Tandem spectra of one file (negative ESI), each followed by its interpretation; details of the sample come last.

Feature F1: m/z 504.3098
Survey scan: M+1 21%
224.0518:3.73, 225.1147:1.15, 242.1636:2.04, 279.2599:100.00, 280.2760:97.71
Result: The ion is C25H47NO7P-. This ion alone may not settle the call. Retention time: 82.0 min. CE 35.

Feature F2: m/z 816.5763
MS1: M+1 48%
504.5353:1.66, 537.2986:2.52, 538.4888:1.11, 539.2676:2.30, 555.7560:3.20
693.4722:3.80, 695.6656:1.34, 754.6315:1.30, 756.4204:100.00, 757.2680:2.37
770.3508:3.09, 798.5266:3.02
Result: The ion is C44H83NO10P-. Much of the strong signal is not assigned to this ion. Retention time: 82.2 min. CE 35.

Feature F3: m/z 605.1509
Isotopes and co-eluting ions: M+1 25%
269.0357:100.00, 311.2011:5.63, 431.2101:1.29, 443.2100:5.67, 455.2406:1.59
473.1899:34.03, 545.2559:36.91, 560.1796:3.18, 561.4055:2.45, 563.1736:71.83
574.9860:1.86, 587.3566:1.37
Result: The ion is C28H29O15-. This scan alone may not settle the call. Much of the strong signal is not assigned to this ion. Retention time: 82.2 min. CE 35.

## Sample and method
Listed for the study as a whole: Petroselinum crispum, blank sample
Acquired on: LTQ-FT (Thermo Fisher Scientific)
Sample metadata: tissue: shoot; organism: Petroselinum crispum; cultivar: Paramount
Study: LC-MS analysis of parsley
Accession: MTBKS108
